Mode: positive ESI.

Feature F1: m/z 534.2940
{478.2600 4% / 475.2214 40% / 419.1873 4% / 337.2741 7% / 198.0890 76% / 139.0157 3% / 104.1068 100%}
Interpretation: Likely the lipid LPC 16:0 (C24H50NO7P, [M+K]+). It comes off at 7.7 min.
Peak assignments: m/z 104.1068 C5H14NO+ | m/z 337.2741 C21H37O3+ | m/z 475.2214 C21H41KO7P+ (loss of C3H9N)

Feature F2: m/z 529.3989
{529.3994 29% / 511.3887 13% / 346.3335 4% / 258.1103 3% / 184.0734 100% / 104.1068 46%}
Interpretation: Candidate ion formulas, none certain: C32H53N2O4+, score 0.82; C25H58N2O7P+, score 0.16. If right, neutral C32H52N2O4, [M+H]+. If C32H53N2O4+: fragment formulas: 511.3887 C32H51N2O3+, 104.1068 C5H14NO+. Losses from the precursor: H2O to 511.3887. It comes off at 7.7 min.

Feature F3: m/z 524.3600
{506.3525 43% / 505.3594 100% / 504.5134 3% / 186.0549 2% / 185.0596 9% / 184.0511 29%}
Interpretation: Best ion formula, uncertain: C26H53NO7P+. The selected precursor is its M+2 isotope peak. It comes off at 7.8 min.

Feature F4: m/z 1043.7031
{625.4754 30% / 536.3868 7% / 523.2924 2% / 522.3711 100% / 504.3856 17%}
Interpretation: The ion is C52H105N2O14P2+. A better scan would help confirm this. Much of the strong signal is not assigned to this ion. It comes off at 7.8 min.

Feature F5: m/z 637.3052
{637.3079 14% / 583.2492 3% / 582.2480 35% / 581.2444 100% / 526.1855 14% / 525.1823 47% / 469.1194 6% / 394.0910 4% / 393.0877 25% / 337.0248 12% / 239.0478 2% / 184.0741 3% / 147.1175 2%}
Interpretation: Best ion formula, uncertain: C33H51O8P2+. It comes off at 7.9 min.
Ranked candidates for C33H50O8P2 [M+H]+: 47% CC(C)(C)c1ccc(OP2(=O)OCC3(CO2)COP(=O)(Oc2ccc(C(C)(C)C)cc2C(C)(C)C)OC3)c(C(C)(C)C)c1 | 53% not listed
Peak assignments: m/z 393.0877 C15H23O8P2+ | m/z 469.1194 C21H27O8P2+ | m/z 525.1823 C25H35O8P2+ | m/z 581.2444 C29H43O8P2+ (loss of C4H8) | m/z 637.3079 C33H51O8P2+ precursor

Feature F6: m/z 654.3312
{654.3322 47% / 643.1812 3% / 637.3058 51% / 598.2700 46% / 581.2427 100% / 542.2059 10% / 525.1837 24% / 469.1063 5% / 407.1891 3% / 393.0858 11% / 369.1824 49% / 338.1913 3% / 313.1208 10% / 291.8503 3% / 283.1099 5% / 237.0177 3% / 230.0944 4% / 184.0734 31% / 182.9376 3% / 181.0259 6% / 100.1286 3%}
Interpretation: Best ion formula, uncertain: C33H54NO8P2+. A better scan would help confirm this. It comes off at 7.9 min.
Peak assignments: m/z 181.0259 C5H10O5P+ | m/z 184.0734 C5H15NO4P+ | m/z 283.1099 C14H20O4P+ | m/z 313.1208 C15H22O5P+ | m/z 369.1824 C19H30O5P+ | m/z 393.0858 C15H23O8P2+ | m/z 542.2059 C25H38NO8P2+ | m/z 581.2427 C29H43O8P2+ (loss of C4H11N) | m/z 598.2700 C29H46NO8P2+ (loss of C4H8) | m/z 637.3058 C33H51O8P2+ (loss of NH3) | m/z 654.3322 C33H54NO8P2+ precursor

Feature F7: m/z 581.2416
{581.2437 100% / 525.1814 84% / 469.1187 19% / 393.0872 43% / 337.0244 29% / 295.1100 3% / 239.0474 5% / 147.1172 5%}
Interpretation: Candidate ion formulas, none certain: C29H43O8P2+, score 0.15. Losses from the precursor: C4H8 to 525.1814. Low-mass fragments fit 147.1172 C11H15+. It comes off at 7.9 min.

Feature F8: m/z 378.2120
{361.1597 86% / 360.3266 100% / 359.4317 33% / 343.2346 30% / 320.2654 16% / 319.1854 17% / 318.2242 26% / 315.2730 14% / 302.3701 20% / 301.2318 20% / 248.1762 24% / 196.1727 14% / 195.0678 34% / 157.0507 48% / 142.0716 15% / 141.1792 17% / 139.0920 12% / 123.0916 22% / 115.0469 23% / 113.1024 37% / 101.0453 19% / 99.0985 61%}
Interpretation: Best ion formula, uncertain: C17H32NO8+. A better scan would help confirm this. Much of the strong signal is not assigned to this ion. It comes off at 8.1 min.

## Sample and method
Source: Homo sapiens
Instrument: LTQ Velos ETD
Method: LC-MS/MS lipidomics, positive mode
Material: blood plasma
Title: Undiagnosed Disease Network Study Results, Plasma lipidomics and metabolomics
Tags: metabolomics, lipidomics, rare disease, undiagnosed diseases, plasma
